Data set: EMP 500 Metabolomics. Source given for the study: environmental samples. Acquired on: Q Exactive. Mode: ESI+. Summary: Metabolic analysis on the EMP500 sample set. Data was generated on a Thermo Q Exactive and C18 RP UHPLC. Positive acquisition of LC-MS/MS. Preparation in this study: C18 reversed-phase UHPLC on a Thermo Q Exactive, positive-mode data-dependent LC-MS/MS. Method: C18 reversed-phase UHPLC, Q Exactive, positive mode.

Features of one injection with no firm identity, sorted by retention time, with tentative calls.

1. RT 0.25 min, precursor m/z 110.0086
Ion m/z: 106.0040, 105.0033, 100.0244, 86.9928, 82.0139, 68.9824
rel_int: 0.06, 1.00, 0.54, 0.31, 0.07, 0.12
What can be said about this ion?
Likely magnesium adduct ion: MgC3H4NO2+.

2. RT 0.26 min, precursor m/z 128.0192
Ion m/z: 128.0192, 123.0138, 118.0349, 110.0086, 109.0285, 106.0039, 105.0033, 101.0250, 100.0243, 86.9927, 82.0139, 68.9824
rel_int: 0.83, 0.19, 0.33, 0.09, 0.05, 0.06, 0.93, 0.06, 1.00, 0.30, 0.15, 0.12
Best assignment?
Likely magnesium adduct ion: MgC3H6NO3+.

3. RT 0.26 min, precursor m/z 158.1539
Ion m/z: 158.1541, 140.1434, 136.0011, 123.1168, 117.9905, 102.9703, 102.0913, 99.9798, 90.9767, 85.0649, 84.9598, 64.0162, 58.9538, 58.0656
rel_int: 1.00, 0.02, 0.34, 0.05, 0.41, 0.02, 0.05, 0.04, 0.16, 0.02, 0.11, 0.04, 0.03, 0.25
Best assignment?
Best ion formula, uncertain: C9H20NO+.

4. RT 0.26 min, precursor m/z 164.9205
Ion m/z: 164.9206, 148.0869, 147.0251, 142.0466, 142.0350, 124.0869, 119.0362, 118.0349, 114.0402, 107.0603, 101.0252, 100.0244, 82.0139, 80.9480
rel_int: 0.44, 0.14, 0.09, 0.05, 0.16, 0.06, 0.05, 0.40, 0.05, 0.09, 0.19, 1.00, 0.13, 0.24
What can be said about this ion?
Formula: undetermined. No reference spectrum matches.

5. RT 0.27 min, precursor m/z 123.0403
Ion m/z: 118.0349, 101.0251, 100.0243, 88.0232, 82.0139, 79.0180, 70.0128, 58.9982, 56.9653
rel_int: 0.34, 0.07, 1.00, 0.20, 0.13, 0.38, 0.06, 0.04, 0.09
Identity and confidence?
Likely magnesium adduct ion: MgC4H7N2O+. A better scan would help confirm this.

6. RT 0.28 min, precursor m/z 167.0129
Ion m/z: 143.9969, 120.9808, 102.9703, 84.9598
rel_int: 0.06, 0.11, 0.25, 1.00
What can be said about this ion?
Reads as inorganic or metal-containing ion.

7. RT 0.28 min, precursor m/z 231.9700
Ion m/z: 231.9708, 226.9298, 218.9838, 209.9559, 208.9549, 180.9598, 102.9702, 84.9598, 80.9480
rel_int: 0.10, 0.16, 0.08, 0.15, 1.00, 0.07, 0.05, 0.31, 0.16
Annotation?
Reads as inorganic or metal-containing ion.

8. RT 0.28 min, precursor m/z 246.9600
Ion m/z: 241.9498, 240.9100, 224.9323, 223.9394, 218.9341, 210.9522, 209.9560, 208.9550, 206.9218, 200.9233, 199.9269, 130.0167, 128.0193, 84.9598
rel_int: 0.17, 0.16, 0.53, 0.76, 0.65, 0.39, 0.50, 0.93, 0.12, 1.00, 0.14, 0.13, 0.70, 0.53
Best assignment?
Reads as inorganic or metal-containing ion.

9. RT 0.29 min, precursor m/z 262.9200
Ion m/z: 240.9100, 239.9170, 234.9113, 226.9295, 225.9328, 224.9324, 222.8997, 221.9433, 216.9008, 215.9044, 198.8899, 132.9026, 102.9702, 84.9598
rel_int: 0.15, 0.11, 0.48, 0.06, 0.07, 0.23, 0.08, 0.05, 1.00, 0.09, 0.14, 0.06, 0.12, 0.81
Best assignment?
Reads as inorganic or metal-containing ion.

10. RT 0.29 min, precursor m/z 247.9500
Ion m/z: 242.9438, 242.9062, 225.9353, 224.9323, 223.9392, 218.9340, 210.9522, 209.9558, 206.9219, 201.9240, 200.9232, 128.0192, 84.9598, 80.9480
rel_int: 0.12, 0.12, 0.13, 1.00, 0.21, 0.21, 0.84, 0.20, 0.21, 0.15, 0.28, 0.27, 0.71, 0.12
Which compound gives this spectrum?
Reads as inorganic or metal-containing ion.

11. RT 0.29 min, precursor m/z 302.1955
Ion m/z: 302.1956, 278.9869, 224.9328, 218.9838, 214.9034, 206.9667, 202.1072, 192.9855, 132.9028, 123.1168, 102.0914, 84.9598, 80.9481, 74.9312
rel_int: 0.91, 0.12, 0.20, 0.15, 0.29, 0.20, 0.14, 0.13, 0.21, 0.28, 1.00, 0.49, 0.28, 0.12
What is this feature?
Best ion formula, uncertain: C15H28NO5+. Much of the strong signal is not assigned to this ion.

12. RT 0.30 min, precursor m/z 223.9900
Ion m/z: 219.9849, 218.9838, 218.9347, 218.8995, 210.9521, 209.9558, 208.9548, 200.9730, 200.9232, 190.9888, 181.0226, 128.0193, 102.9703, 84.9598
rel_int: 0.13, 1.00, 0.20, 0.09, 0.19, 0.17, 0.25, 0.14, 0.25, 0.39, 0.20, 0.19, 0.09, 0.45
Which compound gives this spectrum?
Reads as inorganic or metal-containing ion. A better scan would help confirm this.

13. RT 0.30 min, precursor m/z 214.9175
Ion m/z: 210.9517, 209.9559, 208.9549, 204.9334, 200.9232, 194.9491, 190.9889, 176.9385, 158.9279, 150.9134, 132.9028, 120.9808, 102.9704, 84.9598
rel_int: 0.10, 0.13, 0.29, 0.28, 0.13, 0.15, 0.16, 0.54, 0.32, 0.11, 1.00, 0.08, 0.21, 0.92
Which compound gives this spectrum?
Reads as inorganic or metal-containing ion.

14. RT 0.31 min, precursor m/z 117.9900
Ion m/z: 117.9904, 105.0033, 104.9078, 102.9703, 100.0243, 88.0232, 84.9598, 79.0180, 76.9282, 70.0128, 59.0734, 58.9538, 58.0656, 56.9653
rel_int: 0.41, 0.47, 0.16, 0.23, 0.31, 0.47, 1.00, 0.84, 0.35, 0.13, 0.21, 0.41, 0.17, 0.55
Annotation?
Formula: undetermined. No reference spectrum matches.

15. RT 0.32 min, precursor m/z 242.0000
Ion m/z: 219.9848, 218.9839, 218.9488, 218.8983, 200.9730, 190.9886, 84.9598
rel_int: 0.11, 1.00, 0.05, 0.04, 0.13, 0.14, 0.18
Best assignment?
Reads as inorganic or metal-containing ion.

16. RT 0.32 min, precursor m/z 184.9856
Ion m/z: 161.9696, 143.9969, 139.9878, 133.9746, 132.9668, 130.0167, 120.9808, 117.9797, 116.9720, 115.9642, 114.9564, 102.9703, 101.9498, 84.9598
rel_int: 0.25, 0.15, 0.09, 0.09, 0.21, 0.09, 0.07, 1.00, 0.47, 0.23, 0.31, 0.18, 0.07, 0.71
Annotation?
Reads as inorganic or metal-containing ion.

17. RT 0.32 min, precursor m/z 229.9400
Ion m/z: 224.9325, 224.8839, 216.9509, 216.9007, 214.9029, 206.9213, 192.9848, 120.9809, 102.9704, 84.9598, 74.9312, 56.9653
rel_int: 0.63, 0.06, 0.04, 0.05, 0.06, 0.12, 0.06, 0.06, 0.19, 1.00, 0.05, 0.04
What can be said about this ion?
Reads as inorganic or metal-containing ion.

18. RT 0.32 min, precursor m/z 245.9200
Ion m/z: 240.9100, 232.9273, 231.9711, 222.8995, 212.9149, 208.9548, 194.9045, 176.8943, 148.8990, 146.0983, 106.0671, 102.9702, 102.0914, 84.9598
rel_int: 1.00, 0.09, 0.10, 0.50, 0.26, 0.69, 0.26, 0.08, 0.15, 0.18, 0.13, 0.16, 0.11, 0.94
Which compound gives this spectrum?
Reads as inorganic or metal-containing ion.

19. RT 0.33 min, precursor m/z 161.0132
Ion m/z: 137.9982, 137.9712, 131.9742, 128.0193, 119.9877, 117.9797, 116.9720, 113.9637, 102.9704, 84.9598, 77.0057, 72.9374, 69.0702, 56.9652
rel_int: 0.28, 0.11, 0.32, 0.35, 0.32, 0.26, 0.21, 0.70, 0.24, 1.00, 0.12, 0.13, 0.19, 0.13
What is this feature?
Reads as inorganic or metal-containing ion.

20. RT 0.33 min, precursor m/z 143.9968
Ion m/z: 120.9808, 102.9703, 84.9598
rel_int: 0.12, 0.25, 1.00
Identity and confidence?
Reads as inorganic or metal-containing ion.

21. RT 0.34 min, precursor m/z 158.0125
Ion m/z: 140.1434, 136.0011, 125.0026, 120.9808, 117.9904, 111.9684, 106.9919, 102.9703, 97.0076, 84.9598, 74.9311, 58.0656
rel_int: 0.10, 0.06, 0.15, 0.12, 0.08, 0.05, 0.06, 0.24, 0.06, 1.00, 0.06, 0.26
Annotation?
Likely calcium adduct ion: CaC4H8NO3+.

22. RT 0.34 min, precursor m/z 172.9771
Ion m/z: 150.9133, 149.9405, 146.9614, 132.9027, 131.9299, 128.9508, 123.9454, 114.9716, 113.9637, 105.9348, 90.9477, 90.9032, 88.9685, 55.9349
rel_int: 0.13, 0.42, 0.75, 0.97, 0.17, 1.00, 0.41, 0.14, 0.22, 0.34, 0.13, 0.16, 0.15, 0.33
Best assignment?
Reads as inorganic or metal-containing ion.

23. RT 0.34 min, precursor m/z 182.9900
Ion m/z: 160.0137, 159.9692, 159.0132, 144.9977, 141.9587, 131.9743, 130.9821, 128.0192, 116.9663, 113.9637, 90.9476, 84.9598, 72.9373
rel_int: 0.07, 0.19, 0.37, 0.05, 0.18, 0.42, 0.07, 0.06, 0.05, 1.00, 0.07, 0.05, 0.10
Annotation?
Reads as inorganic or metal-containing ion.

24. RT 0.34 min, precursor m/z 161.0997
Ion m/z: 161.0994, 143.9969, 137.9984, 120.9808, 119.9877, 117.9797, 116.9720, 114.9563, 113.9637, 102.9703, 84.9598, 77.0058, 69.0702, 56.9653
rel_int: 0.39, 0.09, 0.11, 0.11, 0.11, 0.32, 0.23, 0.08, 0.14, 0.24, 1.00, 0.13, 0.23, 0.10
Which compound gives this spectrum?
Best ion formula, uncertain: C8H17OS+. A better scan would help confirm this. Much of the strong signal is not assigned to this ion.

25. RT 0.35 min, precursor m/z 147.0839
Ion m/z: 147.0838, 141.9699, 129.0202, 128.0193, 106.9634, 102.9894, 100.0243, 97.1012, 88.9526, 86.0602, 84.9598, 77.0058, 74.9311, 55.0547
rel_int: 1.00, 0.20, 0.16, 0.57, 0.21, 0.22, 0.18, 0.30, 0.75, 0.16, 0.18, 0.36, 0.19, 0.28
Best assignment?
Ion C7H15OS+, likely [M+H]+ of C7H14OS; structure open. Much of the strong signal is not assigned to this ion.

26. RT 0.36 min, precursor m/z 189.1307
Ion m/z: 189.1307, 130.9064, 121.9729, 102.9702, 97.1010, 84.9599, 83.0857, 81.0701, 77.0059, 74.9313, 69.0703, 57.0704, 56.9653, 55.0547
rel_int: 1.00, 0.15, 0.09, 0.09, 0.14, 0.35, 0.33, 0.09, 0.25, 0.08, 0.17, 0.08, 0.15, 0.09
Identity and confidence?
Best ion formula, uncertain: C10H21OS+.
Assigned peaks: 55.0547 = C4H7+ (loss of C6H14OS) | 57.0704 = C4H9+ (loss of C6H12OS) | 69.0703 = C5H9+ (loss of C5H12OS) | 77.0059 = C2H5OS+ (loss of C8H16) | 81.0701 = C6H9+ (loss of C4H12OS) | 83.0857 = C6H11+ (loss of C4H10OS) | 97.1010 = C7H13+ (loss of C3H8OS) | 189.1307 = precursor

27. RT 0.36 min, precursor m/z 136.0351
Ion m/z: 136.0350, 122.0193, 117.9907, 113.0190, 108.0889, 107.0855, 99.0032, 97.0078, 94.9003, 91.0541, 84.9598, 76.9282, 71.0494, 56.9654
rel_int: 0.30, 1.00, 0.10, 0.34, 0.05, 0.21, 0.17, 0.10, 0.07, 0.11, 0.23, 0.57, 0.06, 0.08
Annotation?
By mass alone: 91.0541 C7H7+. Formula: undetermined. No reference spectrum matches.

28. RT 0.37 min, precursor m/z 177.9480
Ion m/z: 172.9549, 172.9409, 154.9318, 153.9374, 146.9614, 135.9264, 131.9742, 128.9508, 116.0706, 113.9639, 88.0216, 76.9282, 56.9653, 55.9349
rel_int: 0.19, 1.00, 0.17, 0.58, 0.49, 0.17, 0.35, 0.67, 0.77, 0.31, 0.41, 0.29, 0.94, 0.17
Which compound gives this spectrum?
Reads as inorganic or metal-containing ion.

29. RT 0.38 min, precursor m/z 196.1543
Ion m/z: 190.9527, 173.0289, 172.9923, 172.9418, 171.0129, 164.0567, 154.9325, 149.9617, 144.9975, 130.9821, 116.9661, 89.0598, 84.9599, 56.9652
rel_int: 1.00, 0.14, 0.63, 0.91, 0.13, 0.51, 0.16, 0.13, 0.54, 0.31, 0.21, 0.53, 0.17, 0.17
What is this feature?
Best ion formula, uncertain: C8H22NO4+. Much of the strong signal is not assigned to this ion.
